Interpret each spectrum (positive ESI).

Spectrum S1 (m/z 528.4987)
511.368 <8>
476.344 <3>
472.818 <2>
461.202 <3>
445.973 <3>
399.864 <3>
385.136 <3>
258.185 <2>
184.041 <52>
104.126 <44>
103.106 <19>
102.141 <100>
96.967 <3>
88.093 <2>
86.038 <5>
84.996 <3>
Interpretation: Tentative composition C32H66NO4+. Much of the strong signal is not assigned to this ion. Retention 2795 s.

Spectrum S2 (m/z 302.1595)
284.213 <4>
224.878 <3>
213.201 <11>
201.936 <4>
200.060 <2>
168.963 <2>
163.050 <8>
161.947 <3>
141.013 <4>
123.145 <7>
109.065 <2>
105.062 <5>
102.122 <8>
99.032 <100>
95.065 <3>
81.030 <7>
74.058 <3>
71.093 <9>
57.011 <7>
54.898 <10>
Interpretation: Ion formula C14H24NO6+; adduct and structure open. A better scan would help confirm this. Confidence 0.97. Retention 2795 s.

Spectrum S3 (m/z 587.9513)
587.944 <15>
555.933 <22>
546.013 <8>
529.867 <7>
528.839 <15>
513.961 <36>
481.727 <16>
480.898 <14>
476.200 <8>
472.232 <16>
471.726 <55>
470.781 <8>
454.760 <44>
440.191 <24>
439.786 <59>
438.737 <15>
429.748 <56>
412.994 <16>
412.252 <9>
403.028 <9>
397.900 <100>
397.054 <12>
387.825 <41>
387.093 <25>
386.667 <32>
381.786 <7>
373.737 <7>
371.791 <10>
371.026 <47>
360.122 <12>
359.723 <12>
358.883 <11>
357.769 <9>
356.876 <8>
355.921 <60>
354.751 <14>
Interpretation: Reads as inorganic or metal-containing ion. Confidence 0.65. Retention 2795 s.

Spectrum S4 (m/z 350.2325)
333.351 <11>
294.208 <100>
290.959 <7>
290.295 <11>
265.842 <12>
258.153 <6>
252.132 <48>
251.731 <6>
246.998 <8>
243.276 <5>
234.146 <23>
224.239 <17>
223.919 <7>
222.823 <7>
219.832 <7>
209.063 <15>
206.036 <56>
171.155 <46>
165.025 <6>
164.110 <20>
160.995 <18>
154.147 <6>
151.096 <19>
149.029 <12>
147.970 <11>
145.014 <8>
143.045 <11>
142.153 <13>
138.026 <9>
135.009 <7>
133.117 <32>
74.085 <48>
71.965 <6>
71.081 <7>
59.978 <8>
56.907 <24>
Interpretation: Tentative composition C20H32NO4+. Much of the strong signal is not assigned to this ion. Retention 2795 s.

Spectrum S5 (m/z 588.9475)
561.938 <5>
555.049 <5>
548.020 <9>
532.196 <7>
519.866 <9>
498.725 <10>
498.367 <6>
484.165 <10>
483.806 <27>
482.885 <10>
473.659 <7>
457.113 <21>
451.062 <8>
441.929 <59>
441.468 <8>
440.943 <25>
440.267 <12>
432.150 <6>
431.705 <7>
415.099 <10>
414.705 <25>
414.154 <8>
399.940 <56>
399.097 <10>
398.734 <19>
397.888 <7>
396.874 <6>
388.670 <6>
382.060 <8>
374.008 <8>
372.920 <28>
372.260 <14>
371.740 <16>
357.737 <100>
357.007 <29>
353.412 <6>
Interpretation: Reads as inorganic or metal-containing ion. A better scan would help confirm this. Confidence 0.78. Retention 2795 s.

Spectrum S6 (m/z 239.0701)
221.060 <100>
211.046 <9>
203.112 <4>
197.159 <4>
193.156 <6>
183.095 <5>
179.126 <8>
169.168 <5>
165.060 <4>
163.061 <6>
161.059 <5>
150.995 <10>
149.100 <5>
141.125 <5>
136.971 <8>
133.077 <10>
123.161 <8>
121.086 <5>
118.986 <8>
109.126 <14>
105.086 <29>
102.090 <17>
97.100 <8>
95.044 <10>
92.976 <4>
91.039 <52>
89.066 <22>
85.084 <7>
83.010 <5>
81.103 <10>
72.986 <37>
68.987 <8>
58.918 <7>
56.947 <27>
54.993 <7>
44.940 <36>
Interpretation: Tentative composition C15H11O3+. Retention 2795 s.

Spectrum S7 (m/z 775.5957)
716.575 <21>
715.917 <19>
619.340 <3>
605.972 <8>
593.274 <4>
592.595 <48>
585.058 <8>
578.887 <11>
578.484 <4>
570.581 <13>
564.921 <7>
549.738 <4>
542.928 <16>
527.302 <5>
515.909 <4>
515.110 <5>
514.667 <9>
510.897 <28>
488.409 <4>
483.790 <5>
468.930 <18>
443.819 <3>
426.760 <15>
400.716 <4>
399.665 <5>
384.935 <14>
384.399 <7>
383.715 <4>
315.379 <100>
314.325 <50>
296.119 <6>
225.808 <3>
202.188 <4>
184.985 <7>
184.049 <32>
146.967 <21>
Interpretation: Tentative composition C42H84N2O8P+. Much of the strong signal is not assigned to this ion. Retention 2796 s.

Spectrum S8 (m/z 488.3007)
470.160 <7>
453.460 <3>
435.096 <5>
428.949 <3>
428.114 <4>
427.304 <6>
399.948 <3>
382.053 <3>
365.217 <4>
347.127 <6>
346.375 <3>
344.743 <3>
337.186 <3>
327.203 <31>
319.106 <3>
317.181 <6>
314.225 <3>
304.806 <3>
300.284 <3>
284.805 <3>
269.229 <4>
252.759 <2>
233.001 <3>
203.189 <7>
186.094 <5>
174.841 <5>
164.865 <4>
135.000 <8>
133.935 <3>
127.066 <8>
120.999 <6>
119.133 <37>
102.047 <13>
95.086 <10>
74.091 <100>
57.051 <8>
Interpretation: Tentative composition C28H42NO6+. Much of the strong signal is not assigned to this ion. Retention 2796 s.

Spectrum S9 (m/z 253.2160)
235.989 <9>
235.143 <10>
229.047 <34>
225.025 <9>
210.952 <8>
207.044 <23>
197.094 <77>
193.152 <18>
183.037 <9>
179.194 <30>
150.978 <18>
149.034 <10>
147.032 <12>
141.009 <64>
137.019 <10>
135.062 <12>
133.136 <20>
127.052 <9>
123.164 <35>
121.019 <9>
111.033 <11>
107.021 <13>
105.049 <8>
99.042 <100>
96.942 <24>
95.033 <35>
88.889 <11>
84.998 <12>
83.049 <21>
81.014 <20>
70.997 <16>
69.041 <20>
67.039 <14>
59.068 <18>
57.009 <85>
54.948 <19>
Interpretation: Tentative composition C16H29O2+. Much of the strong signal is not assigned to this ion. Retention 2796 s.

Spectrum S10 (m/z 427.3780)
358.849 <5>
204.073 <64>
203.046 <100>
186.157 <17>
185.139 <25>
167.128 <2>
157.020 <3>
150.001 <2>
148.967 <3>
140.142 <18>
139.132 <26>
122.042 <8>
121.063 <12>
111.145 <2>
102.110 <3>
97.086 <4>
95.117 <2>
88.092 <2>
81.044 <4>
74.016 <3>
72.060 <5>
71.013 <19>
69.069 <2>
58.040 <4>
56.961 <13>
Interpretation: Ion formula C26H51O4+; adduct and structure open. A better scan would help confirm this. Much of the strong signal is not assigned to this ion. Retention 2796 s.

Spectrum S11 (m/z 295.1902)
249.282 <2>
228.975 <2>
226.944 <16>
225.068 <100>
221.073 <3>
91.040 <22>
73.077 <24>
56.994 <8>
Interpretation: Reads as siloxane background ion. A better scan would help confirm this. Confidence 0.93. Retention 2796 s.

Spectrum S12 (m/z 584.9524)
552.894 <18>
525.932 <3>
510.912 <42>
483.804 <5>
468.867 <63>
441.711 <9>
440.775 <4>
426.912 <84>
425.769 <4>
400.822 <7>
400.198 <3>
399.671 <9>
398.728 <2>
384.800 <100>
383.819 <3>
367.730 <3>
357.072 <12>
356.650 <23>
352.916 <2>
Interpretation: Reads as inorganic or metal-containing ion. Confidence 0.65. Retention 2796 s.

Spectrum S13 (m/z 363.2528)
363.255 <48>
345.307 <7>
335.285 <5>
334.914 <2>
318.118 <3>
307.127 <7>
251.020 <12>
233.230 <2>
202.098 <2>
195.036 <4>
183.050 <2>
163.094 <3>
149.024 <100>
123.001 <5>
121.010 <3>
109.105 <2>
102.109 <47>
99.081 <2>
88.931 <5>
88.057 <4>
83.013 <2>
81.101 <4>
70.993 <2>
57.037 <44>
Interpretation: Tentative composition C22H35O4+. Retention 2796 s.

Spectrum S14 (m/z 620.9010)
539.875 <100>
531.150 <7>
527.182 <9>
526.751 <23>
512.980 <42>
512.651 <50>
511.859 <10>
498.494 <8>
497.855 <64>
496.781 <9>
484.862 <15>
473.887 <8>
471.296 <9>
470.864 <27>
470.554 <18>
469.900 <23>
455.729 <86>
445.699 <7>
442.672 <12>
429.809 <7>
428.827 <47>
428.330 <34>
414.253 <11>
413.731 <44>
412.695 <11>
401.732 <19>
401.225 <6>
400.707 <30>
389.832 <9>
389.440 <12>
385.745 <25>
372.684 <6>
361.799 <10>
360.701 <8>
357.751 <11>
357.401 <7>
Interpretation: Reads as inorganic or metal-containing ion. Confidence 0.65. Retention 2796 s.

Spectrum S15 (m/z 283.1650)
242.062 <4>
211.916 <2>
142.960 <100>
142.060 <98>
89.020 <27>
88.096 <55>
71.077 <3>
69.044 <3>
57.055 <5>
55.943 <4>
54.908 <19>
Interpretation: Tentative composition C14H23N2O4+. A better scan would help confirm this. Much of the strong signal is not assigned to this ion. Retention 2796 s.

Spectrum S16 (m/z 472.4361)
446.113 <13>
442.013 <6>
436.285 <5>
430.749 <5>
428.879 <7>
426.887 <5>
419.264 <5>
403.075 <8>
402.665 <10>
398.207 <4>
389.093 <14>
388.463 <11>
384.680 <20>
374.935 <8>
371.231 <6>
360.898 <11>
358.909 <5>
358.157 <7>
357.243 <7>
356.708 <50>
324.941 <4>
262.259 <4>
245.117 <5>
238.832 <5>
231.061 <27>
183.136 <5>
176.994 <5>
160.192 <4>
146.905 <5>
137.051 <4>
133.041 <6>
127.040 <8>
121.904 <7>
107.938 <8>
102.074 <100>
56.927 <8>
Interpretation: Tentative composition C28H58NO4+. A better scan would help confirm this. Much of the strong signal is not assigned to this ion. Retention 2796 s.

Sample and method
Organism or sample type: Homo sapiens
Mass spectrometer: Orbitrap Eclipse
Study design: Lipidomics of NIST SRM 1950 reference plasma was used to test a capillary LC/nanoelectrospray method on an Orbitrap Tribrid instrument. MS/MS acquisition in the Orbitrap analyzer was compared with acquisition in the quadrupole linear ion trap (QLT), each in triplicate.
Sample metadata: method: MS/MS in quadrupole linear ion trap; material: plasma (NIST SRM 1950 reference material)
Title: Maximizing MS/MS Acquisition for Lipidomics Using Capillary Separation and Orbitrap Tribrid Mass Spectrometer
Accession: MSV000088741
